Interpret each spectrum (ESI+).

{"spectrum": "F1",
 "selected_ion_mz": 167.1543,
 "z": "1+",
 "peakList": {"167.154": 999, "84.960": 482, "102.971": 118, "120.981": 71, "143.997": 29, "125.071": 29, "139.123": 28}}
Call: Likely inorganic or metal-containing ion. This scan alone may not settle the call. tR 0.5 min.

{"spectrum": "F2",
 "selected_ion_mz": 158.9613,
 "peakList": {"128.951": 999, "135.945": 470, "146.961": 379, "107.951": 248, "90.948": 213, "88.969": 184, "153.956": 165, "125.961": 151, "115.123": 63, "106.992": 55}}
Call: Likely inorganic or metal-containing ion. tR 0.5 min.

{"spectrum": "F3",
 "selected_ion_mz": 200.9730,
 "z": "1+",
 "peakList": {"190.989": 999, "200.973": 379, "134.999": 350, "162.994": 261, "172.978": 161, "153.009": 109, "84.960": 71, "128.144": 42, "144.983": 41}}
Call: Probably not a sample metabolite as such: calcium adduct ion, CaC8H3NO3+. tR 0.5 min.

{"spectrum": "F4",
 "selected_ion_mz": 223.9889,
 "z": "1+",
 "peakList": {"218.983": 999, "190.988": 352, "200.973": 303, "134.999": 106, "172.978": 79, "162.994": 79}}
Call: Likely metal adduct ion. tR 0.5 min.

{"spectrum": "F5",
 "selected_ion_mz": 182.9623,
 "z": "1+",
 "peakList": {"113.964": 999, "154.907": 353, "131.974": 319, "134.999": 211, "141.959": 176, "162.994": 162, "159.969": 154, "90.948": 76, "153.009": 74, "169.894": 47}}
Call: Likely inorganic or metal-containing ion. This scan alone may not settle the call. tR 0.5 min.

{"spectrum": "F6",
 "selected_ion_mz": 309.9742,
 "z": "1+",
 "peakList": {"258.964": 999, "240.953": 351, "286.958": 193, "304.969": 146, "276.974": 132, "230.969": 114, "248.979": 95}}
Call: Likely inorganic or metal-containing ion. tR 0.5 min.

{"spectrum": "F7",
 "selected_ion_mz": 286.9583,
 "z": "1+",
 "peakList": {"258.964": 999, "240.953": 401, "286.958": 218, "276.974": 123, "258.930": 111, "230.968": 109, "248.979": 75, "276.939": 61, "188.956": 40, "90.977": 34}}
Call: Likely inorganic or metal-containing ion. tR 0.6 min.

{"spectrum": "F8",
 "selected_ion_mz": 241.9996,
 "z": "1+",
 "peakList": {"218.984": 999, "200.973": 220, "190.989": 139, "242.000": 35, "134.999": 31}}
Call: Likely inorganic or metal-containing ion. tR 0.6 min.

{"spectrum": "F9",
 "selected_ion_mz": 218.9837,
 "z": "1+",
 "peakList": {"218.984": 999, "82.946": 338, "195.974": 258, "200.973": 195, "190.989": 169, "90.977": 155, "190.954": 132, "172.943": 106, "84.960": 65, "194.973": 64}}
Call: Likely inorganic or metal-containing ion. tR 0.6 min.

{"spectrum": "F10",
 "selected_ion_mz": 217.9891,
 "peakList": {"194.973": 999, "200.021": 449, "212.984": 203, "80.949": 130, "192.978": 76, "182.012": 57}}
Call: Likely inorganic or metal-containing ion. tR 0.6 min.

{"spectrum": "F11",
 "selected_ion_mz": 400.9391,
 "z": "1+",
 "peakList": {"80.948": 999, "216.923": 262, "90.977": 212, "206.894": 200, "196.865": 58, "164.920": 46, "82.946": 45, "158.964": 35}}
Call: Likely inorganic or metal-containing ion. tR 0.6 min.

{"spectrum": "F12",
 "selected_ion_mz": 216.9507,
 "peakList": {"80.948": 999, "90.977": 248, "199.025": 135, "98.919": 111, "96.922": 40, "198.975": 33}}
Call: Likely inorganic or metal-containing ion. tR 0.6 min.

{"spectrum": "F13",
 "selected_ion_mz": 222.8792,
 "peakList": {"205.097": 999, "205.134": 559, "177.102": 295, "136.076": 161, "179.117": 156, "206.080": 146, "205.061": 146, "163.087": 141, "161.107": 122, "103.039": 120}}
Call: Unassigned. tR 0.6 min.

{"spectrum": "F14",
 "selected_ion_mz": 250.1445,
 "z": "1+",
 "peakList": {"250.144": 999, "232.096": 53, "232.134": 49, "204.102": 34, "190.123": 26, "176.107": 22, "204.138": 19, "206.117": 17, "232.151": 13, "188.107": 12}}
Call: Precursor loses H2O to 232.134. Assigned ions: 232.134 C14H18NO2+, 204.102 C12H14NO2+, 190.123 C12H16NO+. Ion formula C14H20NO3+; adduct and structure open. tR 0.6 min.

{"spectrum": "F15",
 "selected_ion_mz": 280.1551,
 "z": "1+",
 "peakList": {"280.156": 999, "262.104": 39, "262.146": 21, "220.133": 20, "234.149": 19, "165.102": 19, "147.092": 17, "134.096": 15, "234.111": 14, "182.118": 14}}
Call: Precursor loses H2O to 262.146. Peaks explained: 234.149 C14H20NO2+, 220.133 C13H18NO2+, 134.096 C9H12N+. Best ion formula, uncertain: C15H22NO4+. tR 0.6 min.

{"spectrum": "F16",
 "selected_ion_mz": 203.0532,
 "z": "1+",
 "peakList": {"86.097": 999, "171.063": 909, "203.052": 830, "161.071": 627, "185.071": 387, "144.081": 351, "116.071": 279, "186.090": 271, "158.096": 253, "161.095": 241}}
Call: Unknown. tR 0.6 min.

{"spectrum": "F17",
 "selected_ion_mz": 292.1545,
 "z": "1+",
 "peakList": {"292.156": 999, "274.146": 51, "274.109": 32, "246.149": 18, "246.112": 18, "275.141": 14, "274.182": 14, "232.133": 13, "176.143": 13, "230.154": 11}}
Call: Precursor loses H2O to 274.146, CH2O2 to 246.149. Ion formula C16H22NO4+; adduct and structure open. tR 0.6 min.

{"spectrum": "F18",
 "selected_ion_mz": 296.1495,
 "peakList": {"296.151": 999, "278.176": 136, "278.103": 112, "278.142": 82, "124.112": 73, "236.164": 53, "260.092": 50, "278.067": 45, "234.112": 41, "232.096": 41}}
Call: Best ion formula, uncertain: C15H22NO5+. tR 0.6 min.

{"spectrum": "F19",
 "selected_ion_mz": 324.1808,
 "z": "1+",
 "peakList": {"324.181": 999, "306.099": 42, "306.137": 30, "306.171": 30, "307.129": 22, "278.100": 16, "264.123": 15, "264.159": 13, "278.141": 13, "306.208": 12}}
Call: Precursor loses H2O to 306.171. Ion formula C17H26NO5+; adduct and structure open. Another ion of the same compound would help confirm this. tR 0.6 min.

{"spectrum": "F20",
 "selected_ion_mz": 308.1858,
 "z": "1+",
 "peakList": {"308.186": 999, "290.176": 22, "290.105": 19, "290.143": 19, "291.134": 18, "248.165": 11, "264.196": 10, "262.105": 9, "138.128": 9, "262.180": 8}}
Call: Precursor loses H2O to 290.176, CO2 to 264.196, C2H4O2 to 248.165. Fragment formulas: 290.176 C17H24NO3+, 264.196 C16H26NO2+, 248.165 C15H22NO2+, 138.128 C9H16N+. Best ion formula, uncertain: C17H26NO4+. tR 0.7 min.

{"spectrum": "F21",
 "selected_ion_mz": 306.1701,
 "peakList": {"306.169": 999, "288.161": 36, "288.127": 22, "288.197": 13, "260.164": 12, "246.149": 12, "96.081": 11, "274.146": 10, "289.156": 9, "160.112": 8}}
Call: Precursor loses H2O to 288.161, CH4O to 274.146, C6H10O4 to 160.112. Fragments with one fitting formula: 160.112 C11H14N+, 96.081 C6H10N+. tR 0.7 min.

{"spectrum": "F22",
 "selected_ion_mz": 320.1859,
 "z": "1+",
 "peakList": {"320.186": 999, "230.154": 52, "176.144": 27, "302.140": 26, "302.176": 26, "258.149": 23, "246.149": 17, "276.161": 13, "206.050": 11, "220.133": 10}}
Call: Precursor loses H2O to 302.176. Fragment formulas: 302.176 C18H24NO3+, 230.154 C15H20NO+, 176.144 C12H18N+. Best ion formula, uncertain: C18H26NO4+. tR 0.7 min.

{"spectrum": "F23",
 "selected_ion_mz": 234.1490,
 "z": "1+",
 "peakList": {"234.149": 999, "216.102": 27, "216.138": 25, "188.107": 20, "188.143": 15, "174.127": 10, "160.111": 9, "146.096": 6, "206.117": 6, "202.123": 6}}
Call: Precursor loses H2O to 216.138, CH2O2 to 188.143, C2H6O to 188.107, C2H4O2 to 174.127. Ion formula C14H20NO2+; adduct and structure open. tR 0.7 min.

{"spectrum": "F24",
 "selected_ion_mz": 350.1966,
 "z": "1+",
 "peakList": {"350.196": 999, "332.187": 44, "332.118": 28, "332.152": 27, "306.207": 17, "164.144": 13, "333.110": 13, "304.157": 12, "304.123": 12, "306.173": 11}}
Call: Precursor loses H2O to 332.187, CO2 to 306.207, C2H6O to 304.157. Fragment formulas: 332.187 C19H26NO4+, 306.207 C18H28NO3+, 164.144 C11H18N+. Best ion formula, uncertain: C19H28NO5+. tR 0.7 min.

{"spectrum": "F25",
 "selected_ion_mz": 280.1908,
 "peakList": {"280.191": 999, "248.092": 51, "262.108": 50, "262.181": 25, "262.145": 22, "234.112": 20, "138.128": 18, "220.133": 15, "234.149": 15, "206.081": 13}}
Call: Precursor loses H2O to 262.181, C2H6O to 234.149. Ion formula C16H26NO3+; adduct and structure open. Another ion of the same compound would help confirm this. tR 0.7 min.

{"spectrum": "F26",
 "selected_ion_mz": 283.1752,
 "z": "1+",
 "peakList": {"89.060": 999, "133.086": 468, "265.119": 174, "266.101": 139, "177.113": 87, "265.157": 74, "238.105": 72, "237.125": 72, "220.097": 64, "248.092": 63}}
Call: Fragments with one fitting formula: 89.060 C4H9O2+. Formula candidates: C12H27O7+, score 0.42. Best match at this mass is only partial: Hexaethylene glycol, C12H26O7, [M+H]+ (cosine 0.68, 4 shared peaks). tR 0.7 min.

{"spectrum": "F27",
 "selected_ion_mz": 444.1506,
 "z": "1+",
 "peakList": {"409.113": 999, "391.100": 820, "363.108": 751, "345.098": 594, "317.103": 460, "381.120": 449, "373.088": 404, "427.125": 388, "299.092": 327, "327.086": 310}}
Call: Precursor loses NH3 to 427.125. Fragment formulas: 363.108 C18H19O8+, 345.098 C18H17O7+. C19H26NO11+; most likely C19H22O11 as [M+NH4]+. No structure assigned. tR 0.7 min.

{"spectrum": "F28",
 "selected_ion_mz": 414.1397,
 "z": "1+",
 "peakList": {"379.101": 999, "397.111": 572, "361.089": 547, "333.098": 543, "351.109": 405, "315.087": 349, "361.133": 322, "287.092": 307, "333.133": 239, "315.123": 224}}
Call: Fragments: 351.109 C17H19O8+, 333.098 C17H17O7+, 315.087 C17H15O6+, 287.092 C16H15O5+. C18H24NO10+; most likely C18H20O10 as [M+NH4]+. No structure assigned. tR 0.7 min.

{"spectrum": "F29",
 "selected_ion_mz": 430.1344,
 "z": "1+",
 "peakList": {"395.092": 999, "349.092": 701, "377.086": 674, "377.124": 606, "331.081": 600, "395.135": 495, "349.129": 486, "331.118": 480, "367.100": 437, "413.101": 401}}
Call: C18H24NO11+; most likely C18H20O11 as [M+NH4]+. No structure assigned. tR 0.7 min.

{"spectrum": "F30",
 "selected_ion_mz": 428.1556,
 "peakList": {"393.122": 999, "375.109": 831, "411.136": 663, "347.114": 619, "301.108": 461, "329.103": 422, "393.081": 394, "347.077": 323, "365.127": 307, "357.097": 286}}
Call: C19H26NO10+; most likely C19H22O10 as [M+NH4]+. No structure assigned. This scan alone may not settle the call. tR 0.7 min.

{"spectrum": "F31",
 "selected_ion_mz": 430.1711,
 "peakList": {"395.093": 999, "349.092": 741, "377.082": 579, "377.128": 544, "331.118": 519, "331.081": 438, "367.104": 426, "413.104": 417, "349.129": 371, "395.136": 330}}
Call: Precursor loses H2O + NH3 to 395.136. Assigned ions: 395.136 C19H23O9+, 367.104 C17H19O9+, 349.129 C18H21O7+, 349.092 C17H17O8+, 331.118 C18H19O6+, 331.081 C17H15O7+. C19H28NO10+; most likely C19H24O10 as [M+NH4]+. No structure assigned. tR 0.7 min.

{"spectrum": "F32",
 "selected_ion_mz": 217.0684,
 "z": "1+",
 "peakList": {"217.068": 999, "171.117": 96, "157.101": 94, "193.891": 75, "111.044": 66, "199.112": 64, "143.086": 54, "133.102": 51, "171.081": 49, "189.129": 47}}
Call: Best ion formula, uncertain: C7H14NaO6+. This scan alone may not settle the call. tR 0.7 min.

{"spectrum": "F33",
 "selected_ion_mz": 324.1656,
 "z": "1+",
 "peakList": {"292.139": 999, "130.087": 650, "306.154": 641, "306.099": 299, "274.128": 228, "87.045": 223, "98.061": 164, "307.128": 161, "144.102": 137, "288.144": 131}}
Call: Precursor loses CH4O to 292.139, C6H12O6 to 144.102. Main product ions: 292.139 C12H22NO7+, 130.087 C6H12NO2+. C13H26NO8+; most likely C13H25NO8 as [M+H]+. No structure assigned. tR 0.9 min.

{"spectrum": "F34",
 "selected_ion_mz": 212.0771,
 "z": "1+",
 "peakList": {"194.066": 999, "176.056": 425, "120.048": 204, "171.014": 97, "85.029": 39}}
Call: Precursor loses H2O to 194.066, 2 H2O to 176.056. Best ion formula, uncertain: C6H14NO7+. Another ion of the same compound would help confirm this. tR 0.9 min.

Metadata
Source given for the study: environmental samples
MS platform: Q Exactive
Preparation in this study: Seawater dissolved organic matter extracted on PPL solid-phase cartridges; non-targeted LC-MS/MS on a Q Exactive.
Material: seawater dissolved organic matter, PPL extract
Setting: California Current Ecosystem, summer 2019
Extract: PPL solid-phase extraction
Title: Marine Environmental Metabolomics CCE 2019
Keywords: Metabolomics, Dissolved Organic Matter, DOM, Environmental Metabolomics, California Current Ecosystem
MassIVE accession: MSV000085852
